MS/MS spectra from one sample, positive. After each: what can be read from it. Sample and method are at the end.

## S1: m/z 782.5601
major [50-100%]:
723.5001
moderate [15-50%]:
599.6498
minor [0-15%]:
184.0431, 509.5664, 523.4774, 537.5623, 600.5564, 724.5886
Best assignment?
Ion formula C42H82NNaO8P+; adduct and structure open. This scan alone may not settle the call. Eluted at 86.7 min.

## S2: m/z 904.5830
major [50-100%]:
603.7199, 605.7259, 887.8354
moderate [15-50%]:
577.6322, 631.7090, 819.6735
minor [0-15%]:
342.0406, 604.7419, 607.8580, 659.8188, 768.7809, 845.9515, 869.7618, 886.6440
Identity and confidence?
Ion formula probably C47H87NO13P+. Some main peaks are unassigned, so the spectrum may be mixed. Eluted at 87.0 min.

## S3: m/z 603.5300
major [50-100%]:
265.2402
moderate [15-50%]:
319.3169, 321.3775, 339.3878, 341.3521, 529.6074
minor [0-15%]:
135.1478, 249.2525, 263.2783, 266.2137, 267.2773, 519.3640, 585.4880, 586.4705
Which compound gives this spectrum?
Ion formula C39H71O4+; adduct and structure open. This scan alone may not settle the call. Eluted at 87.6 min.

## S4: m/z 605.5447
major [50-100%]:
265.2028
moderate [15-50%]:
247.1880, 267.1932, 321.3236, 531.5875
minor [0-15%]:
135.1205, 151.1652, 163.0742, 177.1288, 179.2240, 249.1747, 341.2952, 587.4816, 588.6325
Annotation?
Ion formula probably C39H73O4+. Eluted at 86.3 min.

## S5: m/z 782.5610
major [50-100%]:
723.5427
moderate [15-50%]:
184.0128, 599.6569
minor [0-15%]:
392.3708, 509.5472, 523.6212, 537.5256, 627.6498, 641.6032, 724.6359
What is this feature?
Ion formula probably C44H81NO8P+. Some main peaks are unassigned, so the spectrum may be mixed. Eluted at 85.3 min.

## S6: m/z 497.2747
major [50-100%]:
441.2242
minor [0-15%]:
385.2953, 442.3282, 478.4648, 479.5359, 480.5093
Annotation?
Ion formula C28H43NaO4P+; adduct and structure open. Another ion of the same compound would help confirm this. Some main peaks are unassigned, so the spectrum may be mixed. Eluted at 87.3 min.

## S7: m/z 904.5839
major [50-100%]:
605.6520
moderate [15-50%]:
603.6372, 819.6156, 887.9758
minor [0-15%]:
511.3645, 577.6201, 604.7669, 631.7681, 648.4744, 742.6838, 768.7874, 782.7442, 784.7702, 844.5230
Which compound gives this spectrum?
Ion formula probably C47H87NO13P+. Eluted at 88.0 min.

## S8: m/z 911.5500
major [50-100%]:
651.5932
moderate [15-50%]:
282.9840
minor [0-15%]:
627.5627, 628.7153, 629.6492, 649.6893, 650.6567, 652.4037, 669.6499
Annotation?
Tentatively the lipid PI 38:3 (C47H85O13P, [M+Na]+). This scan alone may not settle the call. Eluted at 86.5 min.

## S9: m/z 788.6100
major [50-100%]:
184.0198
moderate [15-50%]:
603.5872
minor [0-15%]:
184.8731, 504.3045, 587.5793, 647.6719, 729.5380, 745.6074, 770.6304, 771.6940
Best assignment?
Ion formula probably C44H87NO8P+. This scan alone may not settle the call. Eluted at 85.6 min.

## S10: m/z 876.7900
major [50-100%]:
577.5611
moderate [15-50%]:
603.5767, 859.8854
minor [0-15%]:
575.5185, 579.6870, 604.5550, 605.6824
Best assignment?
Ion formula probably C55H106NO6+. This scan alone may not settle the call. Eluted at 87.4 min.

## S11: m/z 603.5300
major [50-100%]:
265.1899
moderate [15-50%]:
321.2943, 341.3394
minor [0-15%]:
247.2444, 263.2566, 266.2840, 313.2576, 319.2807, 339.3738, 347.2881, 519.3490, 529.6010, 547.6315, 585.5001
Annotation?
Ion formula C39H71O4+; adduct and structure open. This scan alone may not settle the call. Eluted at 86.5 min.

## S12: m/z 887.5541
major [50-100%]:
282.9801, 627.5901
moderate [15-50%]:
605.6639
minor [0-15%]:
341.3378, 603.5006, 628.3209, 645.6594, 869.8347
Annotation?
Ion formula probably C47H84O13P+. This scan alone may not settle the call. Eluted at 85.3 min.

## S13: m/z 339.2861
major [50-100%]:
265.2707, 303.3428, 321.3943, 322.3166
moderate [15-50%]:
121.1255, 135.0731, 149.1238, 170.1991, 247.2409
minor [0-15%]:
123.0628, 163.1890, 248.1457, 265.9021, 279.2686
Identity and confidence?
Ion formula C21H39O3+; adduct and structure open. This scan alone may not settle the call. Some main peaks are unassigned, so the spectrum may be mixed. Eluted at 85.6 min.

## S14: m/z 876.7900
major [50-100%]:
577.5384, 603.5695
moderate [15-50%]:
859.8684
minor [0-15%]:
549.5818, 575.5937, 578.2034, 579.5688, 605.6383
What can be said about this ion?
Ion formula probably C55H106NO6+. This scan alone may not settle the call. Eluted at 85.2 min.

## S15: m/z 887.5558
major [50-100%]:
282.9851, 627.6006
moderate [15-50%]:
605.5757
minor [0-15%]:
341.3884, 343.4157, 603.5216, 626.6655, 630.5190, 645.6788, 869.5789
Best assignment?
Likely the lipid PI 38:4 (C47H83O13P, [M+H]+). This scan alone may not settle the call. Eluted at 87.5 min.
Peaks: m/z 627.6006 C43H79O2+

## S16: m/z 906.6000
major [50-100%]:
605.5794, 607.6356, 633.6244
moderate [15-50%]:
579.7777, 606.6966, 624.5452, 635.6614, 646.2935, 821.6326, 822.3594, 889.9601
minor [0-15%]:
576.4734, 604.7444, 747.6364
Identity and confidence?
Ion formula probably C47H89NO13P+. Another ion of the same compound would help confirm this. Eluted at 88.0 min.

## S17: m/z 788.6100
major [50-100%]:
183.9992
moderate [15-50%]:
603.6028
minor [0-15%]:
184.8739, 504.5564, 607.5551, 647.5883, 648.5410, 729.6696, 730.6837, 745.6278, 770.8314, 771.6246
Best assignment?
Ion formula probably C44H87NO8P+. Eluted at 87.7 min.
Peaks: m/z 603.6028 C41H79O2+; m/z 183.9992 C3H7NO6P+

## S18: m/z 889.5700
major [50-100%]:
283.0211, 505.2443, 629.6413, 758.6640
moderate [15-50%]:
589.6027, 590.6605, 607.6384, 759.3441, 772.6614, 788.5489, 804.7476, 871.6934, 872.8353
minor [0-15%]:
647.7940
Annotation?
Ion formula probably C45H87NaO13P+. Eluted at 86.7 min.

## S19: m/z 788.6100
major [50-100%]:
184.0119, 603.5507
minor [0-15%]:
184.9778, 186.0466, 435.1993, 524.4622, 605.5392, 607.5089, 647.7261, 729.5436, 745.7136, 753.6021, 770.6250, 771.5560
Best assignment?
Ion formula probably C44H87NO8P+. Eluted at 86.6 min.

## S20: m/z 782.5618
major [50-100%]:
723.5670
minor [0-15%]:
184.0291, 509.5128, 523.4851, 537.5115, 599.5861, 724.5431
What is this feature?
Ion formula probably C44H81NO8P+. This scan alone may not settle the call. Eluted at 87.8 min.

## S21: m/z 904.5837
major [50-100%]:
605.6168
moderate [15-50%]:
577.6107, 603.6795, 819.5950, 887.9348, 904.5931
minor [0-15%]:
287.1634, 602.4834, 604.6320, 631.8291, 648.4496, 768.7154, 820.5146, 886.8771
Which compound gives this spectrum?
Ion formula probably C47H87NO13P+. Eluted at 85.9 min.
Peaks: m/z 904.5931 C47H87NO13P+ (precursor); m/z 605.6168 C41H81O2+; m/z 604.6320 C41H82NO+

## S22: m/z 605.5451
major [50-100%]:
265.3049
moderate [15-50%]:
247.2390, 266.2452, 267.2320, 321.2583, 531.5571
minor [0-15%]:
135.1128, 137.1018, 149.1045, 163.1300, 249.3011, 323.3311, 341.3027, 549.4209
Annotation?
Ion formula probably C39H73O4+. Eluted at 87.3 min.

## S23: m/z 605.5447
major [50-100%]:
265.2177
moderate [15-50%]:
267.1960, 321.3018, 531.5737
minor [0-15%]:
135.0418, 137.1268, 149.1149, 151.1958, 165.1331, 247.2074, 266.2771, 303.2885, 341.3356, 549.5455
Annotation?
Ion formula C39H73O4+; adduct and structure open. This scan alone may not settle the call. Eluted at 85.2 min.

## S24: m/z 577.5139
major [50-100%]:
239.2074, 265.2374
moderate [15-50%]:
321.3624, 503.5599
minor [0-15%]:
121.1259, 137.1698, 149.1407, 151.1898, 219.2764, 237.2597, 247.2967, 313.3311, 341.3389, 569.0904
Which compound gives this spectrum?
Ion formula C37H69O4+; adduct and structure open. This scan alone may not settle the call. Eluted at 87.2 min.

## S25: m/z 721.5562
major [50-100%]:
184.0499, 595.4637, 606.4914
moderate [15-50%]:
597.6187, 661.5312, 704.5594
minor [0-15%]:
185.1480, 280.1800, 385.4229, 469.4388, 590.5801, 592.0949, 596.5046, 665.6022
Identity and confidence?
Ion formula probably C42H78N2O5P+. This scan alone may not settle the call. Eluted at 86.3 min.

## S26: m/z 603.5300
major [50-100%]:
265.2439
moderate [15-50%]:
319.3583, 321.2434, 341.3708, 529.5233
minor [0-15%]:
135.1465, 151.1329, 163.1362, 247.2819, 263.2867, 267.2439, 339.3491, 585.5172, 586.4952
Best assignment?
Ion formula probably C39H71O4+. Eluted at 85.4 min.

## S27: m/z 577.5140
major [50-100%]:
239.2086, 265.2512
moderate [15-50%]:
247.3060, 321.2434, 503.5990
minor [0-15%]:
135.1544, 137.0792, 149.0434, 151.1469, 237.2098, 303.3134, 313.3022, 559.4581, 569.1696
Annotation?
Ion formula probably C37H69O4+. Eluted at 86.1 min.

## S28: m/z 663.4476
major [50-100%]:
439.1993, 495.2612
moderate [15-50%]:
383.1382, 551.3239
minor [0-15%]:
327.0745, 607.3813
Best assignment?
[M+H]+ of C42H63O4P; probably Tris(2,4-di-tert-butylphenyl)phosphate, CC(C)(C)c1ccc(OP(=O)(Oc2ccc(C(C)(C)C)cc2C(C)(C)C)Oc2ccc(C(C)(C)C)cc2C(C)(C)C)c(C(C)(C)C)c1 or a near isomer. Class: Organic phosphoric acids and derivatives. Eluted at 87.0 min.
Chance of each structure for C42H63O4P [M+H]+: Tris(2,4-di-tert-butylphenyl)phosphate, CC(C)(C)c1ccc(OP(=O)(Oc2ccc(C(C)(C)C)cc2C(C)(C)C)Oc2ccc(C(C)(C)C)cc2C(C)(C)C)c(C(C)(C)C)c1 (43%); tris(3,5-ditert-butylphenyl) phosphate, CC(C)(C)c1cc(OP(=O)(Oc2cc(C(C)(C)C)cc(C(C)(C)C)c2)Oc2cc(C(C)(C)C)cc(C(C)(C)C)c2)cc(C(C)(C)C)c1 (3%); something else (54%)
Peaks: m/z 551.3239 C34H48O4P+; m/z 495.2612 C30H40O4P+; m/z 439.1993 C26H32O4P+; m/z 383.1382 C22H24O4P+

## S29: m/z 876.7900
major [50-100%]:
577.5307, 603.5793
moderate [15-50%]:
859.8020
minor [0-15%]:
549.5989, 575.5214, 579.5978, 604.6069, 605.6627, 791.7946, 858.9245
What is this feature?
Ion formula probably C55H106NO6+. This scan alone may not settle the call. Eluted at 86.3 min.

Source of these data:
Organism or sample type: Homo sapiens
Instrument: LTQ Orbitrap Velos
Preparation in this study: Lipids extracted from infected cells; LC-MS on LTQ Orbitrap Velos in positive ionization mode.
Dose: MOI 5
Method: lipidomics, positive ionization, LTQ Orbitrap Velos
Material: cells
Strain: 2B4
Treatment: icSARS-CoV infection
Time: 24 h post-infection
Data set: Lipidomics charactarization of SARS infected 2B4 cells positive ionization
